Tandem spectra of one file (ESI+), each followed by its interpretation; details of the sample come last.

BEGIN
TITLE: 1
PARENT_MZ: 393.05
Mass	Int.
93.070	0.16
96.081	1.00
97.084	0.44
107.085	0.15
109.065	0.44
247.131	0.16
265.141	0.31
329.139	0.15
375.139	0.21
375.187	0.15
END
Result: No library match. Formula: undetermined. Fragments with one fitting formula: 109.065 C7H9O+, 107.085 C8H11+, 96.081 C6H10N+, 93.070 C7H9+. RT 356 s.

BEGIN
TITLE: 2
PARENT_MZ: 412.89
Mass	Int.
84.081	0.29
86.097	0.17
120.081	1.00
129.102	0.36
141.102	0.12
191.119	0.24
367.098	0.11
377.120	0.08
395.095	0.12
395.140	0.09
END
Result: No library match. Formula: undetermined. Fragments with one fitting formula: 141.102 C7H13N2O+, 129.102 C6H13N2O+, 120.081 C8H10N+, 86.097 C5H12N+, 84.081 C5H10N+. Often a marker: 120.081 (phenylalanine immonium), 86.097 (leucine or isoleucine immonium), 84.081 (lysine or pipecolate immonium); isomers are possible. RT 259 s.

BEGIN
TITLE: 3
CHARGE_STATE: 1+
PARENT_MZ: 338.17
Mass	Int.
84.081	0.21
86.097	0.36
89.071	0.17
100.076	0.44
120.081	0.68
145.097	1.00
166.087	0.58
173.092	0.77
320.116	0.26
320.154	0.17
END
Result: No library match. Formula: undetermined. Fragments with one fitting formula: 173.092 C7H13N2O3+, 145.097 C6H13N2O2+, 120.081 C8H10N+, 100.076 C5H10NO+, 89.071 C3H9N2O+, 86.097 C5H12N+, 84.081 C5H10N+. Often a marker: 120.081 (phenylalanine immonium), 86.097 (leucine or isoleucine immonium), 84.081 (lysine or pipecolate immonium); isomers are possible. RT 182 s.

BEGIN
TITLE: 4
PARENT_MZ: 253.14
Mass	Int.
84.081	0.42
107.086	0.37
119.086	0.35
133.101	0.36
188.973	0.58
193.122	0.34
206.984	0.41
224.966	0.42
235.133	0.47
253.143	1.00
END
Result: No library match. Formula: undetermined. Fragments with one fitting formula: 84.081 C5H10N+. Often a marker: 84.081 (lysine or pipecolate immonium); isomers are possible. RT 433 s.

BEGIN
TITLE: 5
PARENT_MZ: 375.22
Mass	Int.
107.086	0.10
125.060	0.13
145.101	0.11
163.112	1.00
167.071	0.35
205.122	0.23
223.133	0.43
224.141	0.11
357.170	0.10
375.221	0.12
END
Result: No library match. Formula: undetermined. Fragments with one fitting formula: 163.112 C11H15O+, 145.101 C11H13+, 125.060 C7H9O2+, 107.086 C8H11+. RT 389 s.

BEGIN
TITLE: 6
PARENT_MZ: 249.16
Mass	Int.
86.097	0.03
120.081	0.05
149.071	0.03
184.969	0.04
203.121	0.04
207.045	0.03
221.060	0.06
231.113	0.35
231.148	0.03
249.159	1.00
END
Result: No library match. Formula: undetermined. Fragments with one fitting formula: 120.081 C8H10N+, 86.097 C5H12N+. Often a marker: 120.081 (phenylalanine immonium); isomers are possible. RT 180 s.

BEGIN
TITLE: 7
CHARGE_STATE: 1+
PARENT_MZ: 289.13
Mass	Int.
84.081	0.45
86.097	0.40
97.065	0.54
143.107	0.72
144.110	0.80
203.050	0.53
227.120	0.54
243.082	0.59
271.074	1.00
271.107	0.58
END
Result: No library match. Formula: undetermined. Fragments with one fitting formula: 143.107 C8H15O2+, 97.065 C6H9O+, 86.097 C5H12N+, 84.081 C5H10N+. Often a marker: 86.097 (leucine or isoleucine immonium), 84.081 (lysine or pipecolate immonium); isomers are possible. RT 177 s.

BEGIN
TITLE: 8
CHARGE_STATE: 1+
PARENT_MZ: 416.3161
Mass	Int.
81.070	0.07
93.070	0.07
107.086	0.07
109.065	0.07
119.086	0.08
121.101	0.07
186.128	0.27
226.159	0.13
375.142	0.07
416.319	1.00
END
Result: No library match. Formula: undetermined. Fragments with one fitting formula: 121.101 C9H13+, 119.086 C9H11+, 109.065 C7H9O+, 107.086 C8H11+, 93.070 C7H9+, 81.070 C6H9+. RT 373 s.

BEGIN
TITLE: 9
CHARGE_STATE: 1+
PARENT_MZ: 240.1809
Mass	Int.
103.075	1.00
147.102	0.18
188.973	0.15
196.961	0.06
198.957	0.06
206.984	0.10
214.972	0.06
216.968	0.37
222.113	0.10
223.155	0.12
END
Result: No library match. Formula: undetermined. RT 226 s.

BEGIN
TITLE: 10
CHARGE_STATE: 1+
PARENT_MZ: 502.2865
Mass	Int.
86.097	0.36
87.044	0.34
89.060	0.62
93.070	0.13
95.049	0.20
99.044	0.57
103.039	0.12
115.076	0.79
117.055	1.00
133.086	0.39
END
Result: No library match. Formula: undetermined. Fragments with one fitting formula: 133.086 C6H13O3+, 117.055 C5H9O3+, 115.076 C6H11O2+, 103.039 C4H7O3+, 99.044 C5H7O2+, 95.049 C6H7O+, 93.070 C7H9+, 89.060 C4H9O2+, 87.044 C4H7O2+, 86.097 C5H12N+. Often a marker: 133.086 (polyethylene glycol unit), 89.060 (polyethylene glycol unit); isomers are possible. RT 348 s.

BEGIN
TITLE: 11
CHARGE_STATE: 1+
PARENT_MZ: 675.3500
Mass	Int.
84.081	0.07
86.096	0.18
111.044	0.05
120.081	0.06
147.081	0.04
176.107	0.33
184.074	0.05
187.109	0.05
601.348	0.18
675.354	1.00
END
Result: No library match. Formula: undetermined. Fragments with one fitting formula: 120.081 C8H10N+, 86.096 C5H12N+, 84.081 C5H10N+. Often a marker: 120.081 (phenylalanine immonium), 84.081 (lysine or pipecolate immonium); isomers are possible. RT 341 s.

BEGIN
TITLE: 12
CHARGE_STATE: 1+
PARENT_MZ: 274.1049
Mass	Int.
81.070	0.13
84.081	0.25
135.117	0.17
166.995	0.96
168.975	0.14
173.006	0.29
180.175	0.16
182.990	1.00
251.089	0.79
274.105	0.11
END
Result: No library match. Formula: undetermined. Fragments with one fitting formula: 135.117 C10H15+, 84.081 C5H10N+, 81.070 C6H9+. Often a marker: 84.081 (lysine or pipecolate immonium); isomers are possible. RT 431 s.

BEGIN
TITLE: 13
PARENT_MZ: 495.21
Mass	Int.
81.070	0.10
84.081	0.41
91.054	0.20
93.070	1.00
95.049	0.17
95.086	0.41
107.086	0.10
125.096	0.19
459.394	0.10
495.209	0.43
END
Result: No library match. Formula: undetermined. Fragments with one fitting formula: 125.096 C8H13O+, 107.086 C8H11+, 95.086 C7H11+, 95.049 C6H7O+, 93.070 C7H9+, 91.054 C7H7+, 84.081 C5H10N+, 81.070 C6H9+. Often a marker: 91.054 (benzyl or tropylium), 84.081 (lysine or pipecolate immonium); isomers are possible. RT 394 s.

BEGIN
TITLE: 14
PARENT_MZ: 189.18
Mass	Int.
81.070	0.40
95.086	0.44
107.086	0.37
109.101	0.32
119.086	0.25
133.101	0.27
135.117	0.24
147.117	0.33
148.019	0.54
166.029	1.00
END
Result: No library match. Formula: undetermined. RT 415 s.

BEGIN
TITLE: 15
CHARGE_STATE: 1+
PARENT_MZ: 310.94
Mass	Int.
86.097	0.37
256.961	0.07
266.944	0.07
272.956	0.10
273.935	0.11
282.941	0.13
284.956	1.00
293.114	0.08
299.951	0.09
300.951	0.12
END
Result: Reads as inorganic or metal-containing ion. RT 85 s.

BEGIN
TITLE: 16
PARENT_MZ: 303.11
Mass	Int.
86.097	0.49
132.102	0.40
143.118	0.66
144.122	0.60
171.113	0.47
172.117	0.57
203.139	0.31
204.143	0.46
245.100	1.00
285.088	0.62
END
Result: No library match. Formula: undetermined. Fragments with one fitting formula: 171.113 C8H15N2O2+, 143.118 C7H15N2O+, 132.102 C6H14NO2+, 86.097 C5H12N+. Often a marker: 86.097 (leucine or isoleucine immonium); isomers are possible. RT 209 s.

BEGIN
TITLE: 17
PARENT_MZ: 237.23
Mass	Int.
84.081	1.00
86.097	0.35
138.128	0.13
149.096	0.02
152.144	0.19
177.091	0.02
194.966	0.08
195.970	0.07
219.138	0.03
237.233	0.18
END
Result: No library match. Formula: undetermined. Fragments with one fitting formula: 86.097 C5H12N+. Often a marker: 86.097 (leucine or isoleucine immonium); isomers are possible. RT 436 s.

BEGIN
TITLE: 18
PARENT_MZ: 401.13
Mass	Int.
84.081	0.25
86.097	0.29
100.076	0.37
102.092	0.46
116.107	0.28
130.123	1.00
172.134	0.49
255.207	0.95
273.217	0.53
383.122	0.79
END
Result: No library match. Formula: undetermined. Fragments with one fitting formula: 172.134 C9H18NO2+, 130.123 C7H16NO+, 116.107 C6H14NO+, 102.092 C5H12NO+, 100.076 C5H10NO+, 86.097 C5H12N+, 84.081 C5H10N+. Often a marker: 86.097 (leucine or isoleucine immonium), 84.081 (lysine or pipecolate immonium); isomers are possible. RT 159 s.

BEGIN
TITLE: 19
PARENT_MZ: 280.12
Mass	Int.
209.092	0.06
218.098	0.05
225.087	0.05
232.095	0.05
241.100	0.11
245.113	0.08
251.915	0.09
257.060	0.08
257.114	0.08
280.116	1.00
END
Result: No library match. Formula: undetermined. RT 50 s.

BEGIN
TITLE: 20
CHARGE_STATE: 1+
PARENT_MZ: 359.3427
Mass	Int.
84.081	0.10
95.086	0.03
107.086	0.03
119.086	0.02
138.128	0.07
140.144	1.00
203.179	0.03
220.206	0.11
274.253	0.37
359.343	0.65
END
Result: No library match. Formula: undetermined. Fragments with one fitting formula: 140.144 C9H18N+, 138.128 C9H16N+, 84.081 C5H10N+. RT 400 s.

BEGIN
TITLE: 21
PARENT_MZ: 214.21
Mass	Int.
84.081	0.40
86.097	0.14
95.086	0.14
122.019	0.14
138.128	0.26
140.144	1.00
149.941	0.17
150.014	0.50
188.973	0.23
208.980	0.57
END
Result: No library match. Formula: undetermined. RT 489 s.

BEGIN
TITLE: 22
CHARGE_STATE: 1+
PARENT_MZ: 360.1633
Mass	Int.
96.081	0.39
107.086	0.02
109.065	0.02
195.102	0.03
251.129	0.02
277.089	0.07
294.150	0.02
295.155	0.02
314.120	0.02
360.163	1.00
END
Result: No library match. Formula: undetermined. Fragments with one fitting formula: 96.081 C6H10N+. RT 361 s.

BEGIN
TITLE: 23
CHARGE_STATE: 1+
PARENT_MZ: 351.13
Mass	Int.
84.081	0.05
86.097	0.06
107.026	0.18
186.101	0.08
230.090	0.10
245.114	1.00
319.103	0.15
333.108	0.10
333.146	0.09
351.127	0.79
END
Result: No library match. Formula: undetermined. Fragments with one fitting formula: 86.097 C5H12N+. RT 135 s.

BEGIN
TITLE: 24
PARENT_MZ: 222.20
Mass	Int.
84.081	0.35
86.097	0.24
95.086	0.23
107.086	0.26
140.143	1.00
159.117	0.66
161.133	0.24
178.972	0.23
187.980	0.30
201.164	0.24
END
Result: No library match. Formula: undetermined. RT 403 s.

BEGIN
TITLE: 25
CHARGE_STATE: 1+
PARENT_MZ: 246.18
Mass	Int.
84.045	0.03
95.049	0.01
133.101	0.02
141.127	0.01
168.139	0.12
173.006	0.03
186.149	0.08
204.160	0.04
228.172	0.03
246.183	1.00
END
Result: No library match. Formula: undetermined. Fragments with one fitting formula: 168.139 C10H18NO+, 84.045 C4H6NO+. Often a marker: 84.045 (glutamate or glutamine fragment); isomers are possible. RT 242 s.

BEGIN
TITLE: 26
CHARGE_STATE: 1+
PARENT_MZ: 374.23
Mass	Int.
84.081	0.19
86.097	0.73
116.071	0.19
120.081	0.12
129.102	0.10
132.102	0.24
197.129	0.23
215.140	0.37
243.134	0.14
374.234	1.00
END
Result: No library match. Formula: undetermined. Fragments with one fitting formula: 132.102 C6H14NO2+, 129.102 C6H13N2O+, 120.081 C8H10N+, 116.071 C5H10NO2+, 86.097 C5H12N+, 84.081 C5H10N+. Often a marker: 120.081 (phenylalanine immonium), 86.097 (leucine or isoleucine immonium), 84.081 (lysine or pipecolate immonium); isomers are possible. RT 240 s.

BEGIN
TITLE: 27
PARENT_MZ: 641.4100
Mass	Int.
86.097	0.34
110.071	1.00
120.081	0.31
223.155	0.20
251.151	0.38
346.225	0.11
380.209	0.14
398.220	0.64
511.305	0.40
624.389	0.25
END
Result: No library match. Formula: undetermined. Fragments with one fitting formula: 120.081 C8H10N+, 110.071 C5H8N3+, 86.097 C5H12N+. Often a marker: 120.081 (phenylalanine immonium), 110.071 (histidine immonium), 86.097 (leucine or isoleucine immonium); isomers are possible. RT 307 s.

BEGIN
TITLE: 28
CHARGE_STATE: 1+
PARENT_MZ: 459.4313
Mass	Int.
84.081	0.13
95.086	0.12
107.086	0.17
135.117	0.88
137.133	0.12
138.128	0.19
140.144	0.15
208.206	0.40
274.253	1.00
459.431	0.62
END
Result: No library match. Formula: undetermined. Fragments with one fitting formula: 140.144 C9H18N+, 138.128 C9H16N+, 137.133 C10H17+, 135.117 C10H15+, 107.086 C8H11+, 95.086 C7H11+, 84.081 C5H10N+. RT 455 s.

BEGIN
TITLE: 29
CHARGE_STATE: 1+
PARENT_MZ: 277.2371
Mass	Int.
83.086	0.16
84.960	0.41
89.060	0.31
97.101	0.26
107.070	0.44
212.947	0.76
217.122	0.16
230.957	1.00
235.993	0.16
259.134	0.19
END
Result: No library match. Formula: undetermined. Fragments with one fitting formula: 107.070 C4H11O3+, 89.060 C4H9O2+. Often a marker: 89.060 (polyethylene glycol unit); isomers are possible. RT 482 s.

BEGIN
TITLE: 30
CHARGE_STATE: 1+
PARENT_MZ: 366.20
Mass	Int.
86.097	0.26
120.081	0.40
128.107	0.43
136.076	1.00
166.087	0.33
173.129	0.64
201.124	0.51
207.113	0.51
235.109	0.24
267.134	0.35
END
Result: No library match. Formula: undetermined. Fragments with one fitting formula: 173.129 C8H17N2O2+, 136.076 C8H10NO+, 128.107 C7H14NO+, 120.081 C8H10N+, 86.097 C5H12N+. Often a marker: 136.076 (tyrosine immonium), 120.081 (phenylalanine immonium), 86.097 (leucine or isoleucine immonium); isomers are possible. RT 234 s.

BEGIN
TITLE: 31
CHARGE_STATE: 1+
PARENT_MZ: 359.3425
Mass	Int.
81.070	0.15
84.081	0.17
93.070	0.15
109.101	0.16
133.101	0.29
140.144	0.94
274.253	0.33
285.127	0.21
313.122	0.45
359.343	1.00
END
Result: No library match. Formula: undetermined. Fragments with one fitting formula: 140.144 C9H18N+, 133.101 C10H13+, 109.101 C8H13+, 93.070 C7H9+, 84.081 C5H10N+, 81.070 C6H9+. Often a marker: 84.081 (lysine or pipecolate immonium); isomers are possible. RT 461 s.

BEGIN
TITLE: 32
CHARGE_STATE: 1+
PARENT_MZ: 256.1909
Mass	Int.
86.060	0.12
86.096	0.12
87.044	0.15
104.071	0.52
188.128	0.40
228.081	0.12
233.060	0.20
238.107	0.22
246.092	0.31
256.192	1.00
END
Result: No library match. Formula: undetermined. Fragments with one fitting formula: 104.071 C4H10NO2+, 87.044 C4H7O2+, 86.096 C5H12N+, 86.060 C4H8NO+. Often a marker: 86.096 (leucine or isoleucine immonium); isomers are possible. RT 199 s.

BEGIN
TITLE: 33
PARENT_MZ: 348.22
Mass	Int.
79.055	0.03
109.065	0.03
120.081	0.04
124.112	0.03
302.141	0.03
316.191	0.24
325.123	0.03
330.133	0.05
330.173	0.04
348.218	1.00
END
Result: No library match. Formula: undetermined. Fragments with one fitting formula: 124.112 C8H14N+, 120.081 C8H10N+, 109.065 C7H9O+, 79.055 C6H7+. Often a marker: 120.081 (phenylalanine immonium); isomers are possible. RT 293 s.

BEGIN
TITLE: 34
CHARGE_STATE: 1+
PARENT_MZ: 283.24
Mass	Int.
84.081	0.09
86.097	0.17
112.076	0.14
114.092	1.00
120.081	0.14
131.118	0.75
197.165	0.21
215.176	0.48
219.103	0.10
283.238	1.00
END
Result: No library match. Formula: undetermined. Fragments with one fitting formula: 131.118 C6H15N2O+, 114.092 C6H12NO+, 112.076 C6H10NO+, 86.097 C5H12N+, 84.081 C5H10N+. Often a marker: 86.097 (leucine or isoleucine immonium); isomers are possible. RT 202 s.

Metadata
Organism listed for the study: Pseudonitzschia
Acquired on: Q-Exactive
This injection: material: coastal seawater dissolved organic matter; setting: coastal seawater site; extract: unfiltered
Dataset: Pseudonitzschia Metabolomes
Repository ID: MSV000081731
